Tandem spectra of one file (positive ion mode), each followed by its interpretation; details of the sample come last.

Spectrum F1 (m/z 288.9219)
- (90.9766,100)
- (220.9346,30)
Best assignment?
Likely inorganic or metal-containing ion. Observed at 6.2 min.

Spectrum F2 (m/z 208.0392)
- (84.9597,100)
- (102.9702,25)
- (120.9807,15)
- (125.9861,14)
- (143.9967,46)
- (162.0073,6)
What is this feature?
Reads as calcium adduct ion (CaC7H10N3O2+). Observed at 6.2 min.

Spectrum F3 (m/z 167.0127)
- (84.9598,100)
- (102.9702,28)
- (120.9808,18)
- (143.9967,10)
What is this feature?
Likely inorganic or metal-containing ion. Observed at 6.3 min.

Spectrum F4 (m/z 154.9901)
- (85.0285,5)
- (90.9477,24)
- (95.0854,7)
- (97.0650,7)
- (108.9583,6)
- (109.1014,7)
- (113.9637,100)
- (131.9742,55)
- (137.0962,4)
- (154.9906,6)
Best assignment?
Reads as iron adduct ion (FeC4H7N2O+). Observed at 6.4 min.

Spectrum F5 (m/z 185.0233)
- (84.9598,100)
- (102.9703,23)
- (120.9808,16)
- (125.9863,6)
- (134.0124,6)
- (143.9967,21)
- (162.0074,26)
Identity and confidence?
Reads as calcium adduct ion (CaC5H9N2O3+). Observed at 6.5 min.

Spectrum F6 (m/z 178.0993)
- (79.0545,4) "C6H7+ (loss of C2H10ClNO)"
- (81.0700,4) "C6H9+ (loss of C2H8ClNO)"
- (83.0857,49) "C6H11+ (loss of C2H6ClNO)"
- (86.0601,9) "C4H8NO+ (loss of C4H9Cl)"
- (91.0542,5)
- (97.1012,69) "C7H13+ (loss of CH4ClNO)"
- (100.0758,7) "C5H10NO+ (loss of C3H7Cl)"
- (100.1120,11) "C6H14N+ (loss of C2H3ClO)"
- (107.0856,9)
- (119.0493,14)
- (125.0961,32)
- (142.1229,9) "C8H16NO+ (loss of HCl)"
- (178.0994,100) "C8H17ClNO+ (precursor)"
What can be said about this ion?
[M+H]+ of C8H16ClNO; best candidate, uncertain: 8-chlorooctanamide, NC(=O)CCCCCCCCl. Likely class: Fatty Acyls. Observed at 6.6 min.
Structure candidates for C8H16ClNO [M+H]+, most likely first: 8-chlorooctanamide, NC(=O)CCCCCCCCl: 0.64; other: 0.36

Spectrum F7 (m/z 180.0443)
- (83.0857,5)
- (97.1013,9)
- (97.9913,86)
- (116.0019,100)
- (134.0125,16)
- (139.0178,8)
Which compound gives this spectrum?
Reads as calcium adduct ion (CaC6H10N3O+). Observed at 6.7 min.

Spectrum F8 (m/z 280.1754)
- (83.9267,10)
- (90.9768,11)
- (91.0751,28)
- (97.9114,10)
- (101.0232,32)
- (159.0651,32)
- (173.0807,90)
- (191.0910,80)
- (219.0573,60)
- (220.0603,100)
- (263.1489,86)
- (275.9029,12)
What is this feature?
C12H26NO6+; most likely C12H22O6 as [M+NH4]+. No structure assigned. Observed at 6.7 min.

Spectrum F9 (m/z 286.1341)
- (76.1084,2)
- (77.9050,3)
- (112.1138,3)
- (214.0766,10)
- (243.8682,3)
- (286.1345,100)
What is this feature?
Best ion formula, uncertain: C12H22NaO6+. The selected precursor is its M+1 isotope peak. Observed at 6.7 min.

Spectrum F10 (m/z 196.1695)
- (84.0445,20) "C4H6NO+"
- (113.9636,44)
- (131.9742,26)
- (140.1069,97) "C8H14NO+ (loss of C4H8)"
- (154.9900,4)
- (196.1695,100) "C12H22NO+ (precursor)"
Which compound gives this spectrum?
C12H22NO+; most likely C12H21NO as [M+H]+. No structure assigned. Observed at 6.8 min.

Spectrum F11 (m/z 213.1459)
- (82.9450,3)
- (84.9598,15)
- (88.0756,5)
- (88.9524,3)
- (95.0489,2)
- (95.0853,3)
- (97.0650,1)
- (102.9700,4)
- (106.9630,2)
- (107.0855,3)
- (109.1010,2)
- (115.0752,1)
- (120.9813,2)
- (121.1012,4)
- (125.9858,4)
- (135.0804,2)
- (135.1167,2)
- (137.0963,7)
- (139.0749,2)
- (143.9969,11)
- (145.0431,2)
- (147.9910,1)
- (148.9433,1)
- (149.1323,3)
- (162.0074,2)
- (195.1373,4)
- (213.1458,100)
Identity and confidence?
Best ion formula, uncertain: C10H22NaO3+. Another ion of the same compound would help confirm this. Observed at 6.9 min.

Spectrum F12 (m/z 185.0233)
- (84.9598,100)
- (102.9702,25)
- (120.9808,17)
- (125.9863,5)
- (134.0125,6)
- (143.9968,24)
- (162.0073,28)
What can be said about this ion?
Reads as calcium adduct ion (CaC5H9N2O3+). Observed at 6.9 min.

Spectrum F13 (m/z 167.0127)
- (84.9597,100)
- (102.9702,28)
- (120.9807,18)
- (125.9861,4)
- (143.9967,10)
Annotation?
Likely inorganic or metal-containing ion. Observed at 6.9 min.

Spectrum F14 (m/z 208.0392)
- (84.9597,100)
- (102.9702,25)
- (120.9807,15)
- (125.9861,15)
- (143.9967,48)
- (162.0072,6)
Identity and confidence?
Reads as calcium adduct ion (CaC7H10N3O2+). Observed at 6.9 min.

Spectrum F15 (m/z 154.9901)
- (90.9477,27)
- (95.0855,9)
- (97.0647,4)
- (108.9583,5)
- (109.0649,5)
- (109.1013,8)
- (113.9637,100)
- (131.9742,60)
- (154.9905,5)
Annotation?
Reads as iron adduct ion (FeC4H7N2O+). Observed at 6.9 min.

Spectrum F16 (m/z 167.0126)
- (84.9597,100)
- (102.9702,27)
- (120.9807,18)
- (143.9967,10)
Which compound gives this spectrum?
Likely inorganic or metal-containing ion. Observed at 7.3 min.

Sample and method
Source given for the study: environmental samples
Instrument: Q Exactive
Material: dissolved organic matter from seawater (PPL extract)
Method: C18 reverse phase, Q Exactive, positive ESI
Extract: solid phase extraction (PPL), methanol
Project: Lab ETNP 2017 and 2018
